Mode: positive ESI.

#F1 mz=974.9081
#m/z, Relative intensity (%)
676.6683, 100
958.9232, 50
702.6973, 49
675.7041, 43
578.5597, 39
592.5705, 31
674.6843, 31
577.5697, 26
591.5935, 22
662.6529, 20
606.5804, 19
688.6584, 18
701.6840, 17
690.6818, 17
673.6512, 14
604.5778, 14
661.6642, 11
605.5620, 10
Ion formula probably C62H120NO6+. Retention time: 4401 s.

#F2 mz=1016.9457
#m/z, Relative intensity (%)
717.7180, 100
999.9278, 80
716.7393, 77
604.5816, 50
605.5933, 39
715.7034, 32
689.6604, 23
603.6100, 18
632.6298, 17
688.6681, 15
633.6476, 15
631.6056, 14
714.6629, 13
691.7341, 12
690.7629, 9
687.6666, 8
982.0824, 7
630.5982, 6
Ion formula probably C65H124NO6+. The selected precursor is its M+2 isotope peak. Retention time: 4422 s.

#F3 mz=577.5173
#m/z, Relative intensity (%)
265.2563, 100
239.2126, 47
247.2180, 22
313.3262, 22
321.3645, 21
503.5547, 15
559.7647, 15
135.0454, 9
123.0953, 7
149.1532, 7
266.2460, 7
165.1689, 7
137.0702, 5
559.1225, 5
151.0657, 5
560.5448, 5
Ion formula probably C37H69O4+. A better scan would help confirm this. Retention time: 4420 s.

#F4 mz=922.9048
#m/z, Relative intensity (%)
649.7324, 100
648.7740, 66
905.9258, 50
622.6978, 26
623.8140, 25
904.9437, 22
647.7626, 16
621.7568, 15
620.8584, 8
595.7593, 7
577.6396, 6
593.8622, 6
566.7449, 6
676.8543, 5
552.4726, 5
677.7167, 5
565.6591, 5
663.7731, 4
Ion formula probably C59H118NO5+. The selected precursor is its M+2 isotope peak. Retention time: 4444 s.

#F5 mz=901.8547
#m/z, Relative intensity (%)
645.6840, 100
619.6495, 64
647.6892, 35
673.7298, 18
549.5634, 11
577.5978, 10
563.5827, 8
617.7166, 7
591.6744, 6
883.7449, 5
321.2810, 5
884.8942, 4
The ion is C59H113O5+. A better scan would help confirm this. Some main peaks are unassigned, so the spectrum may be mixed. Retention time: 4416 s.

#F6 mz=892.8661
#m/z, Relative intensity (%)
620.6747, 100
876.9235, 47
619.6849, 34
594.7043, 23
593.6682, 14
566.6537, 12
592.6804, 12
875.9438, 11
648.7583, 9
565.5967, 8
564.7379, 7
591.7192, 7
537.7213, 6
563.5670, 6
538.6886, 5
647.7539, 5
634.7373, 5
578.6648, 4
Ion formula probably C57H114NO5+. A better scan would help confirm this. Retention time: 4408 s.

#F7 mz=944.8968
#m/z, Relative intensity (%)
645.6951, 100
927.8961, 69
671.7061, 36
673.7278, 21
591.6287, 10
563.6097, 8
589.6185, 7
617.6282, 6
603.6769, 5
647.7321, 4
Ion formula probably C61H118NO5+. A better scan would help confirm this. Retention time: 4409 s.

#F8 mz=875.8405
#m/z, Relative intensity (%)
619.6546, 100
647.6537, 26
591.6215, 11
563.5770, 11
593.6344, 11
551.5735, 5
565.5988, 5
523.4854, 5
The ion is C57H111O5+. A better scan would help confirm this. Retention time: 4414 s.

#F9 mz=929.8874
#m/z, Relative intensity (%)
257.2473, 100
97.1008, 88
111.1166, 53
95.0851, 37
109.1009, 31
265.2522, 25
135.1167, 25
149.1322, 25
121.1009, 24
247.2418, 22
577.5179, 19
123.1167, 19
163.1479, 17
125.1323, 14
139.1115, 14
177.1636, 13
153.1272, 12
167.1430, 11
Likely formula C61H116O5 ([M+H]+, ion C61H117O5+). Retention time: 4441 s.
Peak assignments: 577.5179: C37H69O4+; 265.2522: C18H33O+; 257.2473: C16H33O2+; 247.2418: C18H31+; 177.1636: C13H21+; 167.1430: C11H19O+; 163.1479: C12H19+; 153.1272: C10H17O+; 149.1322: C11H17+; 139.1115: C9H15O+; 135.1167: C10H15+; 125.1323: C9H17+; 123.1167: C9H15+; 121.1009: C9H13+; 111.1166: C8H15+; 109.1009: C8H13+; 97.1008: C7H13+; 95.0851: C7H11+

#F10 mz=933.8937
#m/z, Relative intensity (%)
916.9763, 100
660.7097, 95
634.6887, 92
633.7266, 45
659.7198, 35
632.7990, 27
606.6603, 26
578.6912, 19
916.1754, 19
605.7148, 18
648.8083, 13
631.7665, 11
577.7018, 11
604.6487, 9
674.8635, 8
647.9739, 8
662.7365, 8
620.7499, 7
Ion formula probably C59H117N2O5+. A better scan would help confirm this. Retention time: 4423 s.

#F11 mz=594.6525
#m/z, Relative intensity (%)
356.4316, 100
The ion is C40H84NO+. A better scan would help confirm this. Some main peaks are unassigned, so the spectrum may be mixed. Retention time: 4440 s.

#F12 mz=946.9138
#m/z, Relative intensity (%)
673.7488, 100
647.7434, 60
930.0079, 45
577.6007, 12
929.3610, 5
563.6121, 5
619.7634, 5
Ion formula probably C61H120NO5+. A better scan would help confirm this. Retention time: 4438 s.

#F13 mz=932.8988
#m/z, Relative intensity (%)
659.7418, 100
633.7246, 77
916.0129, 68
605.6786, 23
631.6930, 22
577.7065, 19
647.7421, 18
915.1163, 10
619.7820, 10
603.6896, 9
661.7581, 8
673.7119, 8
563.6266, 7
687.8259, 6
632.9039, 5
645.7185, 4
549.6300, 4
Ion formula probably C60H118NO5+. Retention time: 4426 s.
Peak assignments: 661.7581: C47H97+; 659.7418: C47H95+; 647.7421: C46H95+; 633.7246: C45H93+; 549.6300: C39H81+

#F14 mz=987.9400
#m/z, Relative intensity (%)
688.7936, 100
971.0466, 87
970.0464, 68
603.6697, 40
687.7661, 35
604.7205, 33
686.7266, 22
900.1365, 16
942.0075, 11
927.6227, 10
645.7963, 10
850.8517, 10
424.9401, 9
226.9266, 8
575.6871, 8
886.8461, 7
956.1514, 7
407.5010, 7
Ion formula probably C63H123N2O5+. This ion alone may not settle the call. Retention time: 4445 s.

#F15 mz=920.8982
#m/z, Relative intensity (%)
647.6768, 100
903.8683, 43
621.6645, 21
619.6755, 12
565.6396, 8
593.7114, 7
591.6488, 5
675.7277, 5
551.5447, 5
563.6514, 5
Ion formula probably C59H118NO5+. A better scan would help confirm this. Retention time: 4440 s.

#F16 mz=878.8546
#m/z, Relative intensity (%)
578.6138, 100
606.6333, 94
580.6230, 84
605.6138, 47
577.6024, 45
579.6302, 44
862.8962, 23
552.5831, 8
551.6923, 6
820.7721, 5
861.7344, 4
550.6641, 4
Ion formula probably C56H112NO5+. A better scan would help confirm this. Retention time: 4399 s.

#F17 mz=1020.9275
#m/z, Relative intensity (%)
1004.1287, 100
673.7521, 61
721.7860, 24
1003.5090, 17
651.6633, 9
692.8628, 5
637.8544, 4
Ion formula probably C67H122NO5+. A better scan would help confirm this. Retention time: 4404 s.

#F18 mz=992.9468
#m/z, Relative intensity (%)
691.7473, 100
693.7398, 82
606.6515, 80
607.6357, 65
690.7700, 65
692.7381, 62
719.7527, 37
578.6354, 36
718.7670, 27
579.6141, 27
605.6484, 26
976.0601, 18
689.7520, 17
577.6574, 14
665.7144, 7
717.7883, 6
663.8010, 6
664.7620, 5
Ion formula probably C63H124NO6+. The selected precursor is its M+2 isotope peak. Retention time: 4452 s.

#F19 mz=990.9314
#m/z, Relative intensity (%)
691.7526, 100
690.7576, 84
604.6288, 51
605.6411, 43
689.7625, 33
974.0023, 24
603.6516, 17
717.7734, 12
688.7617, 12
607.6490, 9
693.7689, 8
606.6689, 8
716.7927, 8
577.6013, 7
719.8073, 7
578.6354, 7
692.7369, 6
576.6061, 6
Ion formula probably C63H122NO6+. The selected precursor is its M+2 isotope peak. Retention time: 4428 s.

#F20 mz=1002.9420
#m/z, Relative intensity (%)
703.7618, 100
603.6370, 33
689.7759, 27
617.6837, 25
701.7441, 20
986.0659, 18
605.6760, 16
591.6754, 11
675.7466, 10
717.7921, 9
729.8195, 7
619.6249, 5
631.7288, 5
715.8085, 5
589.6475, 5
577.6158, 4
Ion formula probably C64H124NO6+. A better scan would help confirm this. Retention time: 4435 s.

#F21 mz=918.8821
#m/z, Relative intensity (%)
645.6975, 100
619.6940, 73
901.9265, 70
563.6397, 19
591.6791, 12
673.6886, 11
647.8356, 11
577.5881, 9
Ion formula probably C59H116NO5+. A better scan would help confirm this. Retention time: 4407 s.

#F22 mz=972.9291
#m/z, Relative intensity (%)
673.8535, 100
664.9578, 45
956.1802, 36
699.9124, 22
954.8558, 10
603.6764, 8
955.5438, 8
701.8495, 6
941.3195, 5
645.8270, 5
Ion formula probably C63H122NO5+. A better scan would help confirm this. Retention time: 4439 s.

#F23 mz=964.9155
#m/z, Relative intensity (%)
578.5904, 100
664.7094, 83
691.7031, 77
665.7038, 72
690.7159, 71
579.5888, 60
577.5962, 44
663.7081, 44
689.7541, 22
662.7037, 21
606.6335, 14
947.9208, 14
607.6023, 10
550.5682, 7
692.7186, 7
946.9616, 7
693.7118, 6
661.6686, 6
Ion formula probably C61H120NO6+. The selected precursor is its M+2 isotope peak. Retention time: 4426 s.

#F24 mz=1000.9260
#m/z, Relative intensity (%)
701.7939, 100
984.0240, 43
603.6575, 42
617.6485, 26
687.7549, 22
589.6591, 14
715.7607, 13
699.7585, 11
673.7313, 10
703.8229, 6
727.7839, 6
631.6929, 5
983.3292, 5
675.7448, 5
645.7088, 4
Ion formula probably C64H122NO6+. A better scan would help confirm this. Retention time: 4405 s.

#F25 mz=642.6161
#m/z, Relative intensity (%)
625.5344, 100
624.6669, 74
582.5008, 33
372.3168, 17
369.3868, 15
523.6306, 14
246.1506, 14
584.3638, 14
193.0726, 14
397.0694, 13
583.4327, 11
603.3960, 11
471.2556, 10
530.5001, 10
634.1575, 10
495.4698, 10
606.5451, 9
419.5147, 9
Ion formula probably C43H80NO2+. A better scan would help confirm this. Retention time: 4402 s.

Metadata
Organism: Homo sapiens
Acquired on: LTQ Orbitrap Velos
Preparation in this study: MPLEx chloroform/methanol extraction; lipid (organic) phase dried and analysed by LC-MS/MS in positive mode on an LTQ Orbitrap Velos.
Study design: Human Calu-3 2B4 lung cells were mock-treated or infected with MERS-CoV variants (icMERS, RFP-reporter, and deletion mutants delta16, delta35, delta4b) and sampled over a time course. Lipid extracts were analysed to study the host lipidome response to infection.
Sample metadata: treatment: icMERS-CoV infection; method: lipidomics, positive mode; material: Calu-3 2B4 cells; time: 0 hours
Title: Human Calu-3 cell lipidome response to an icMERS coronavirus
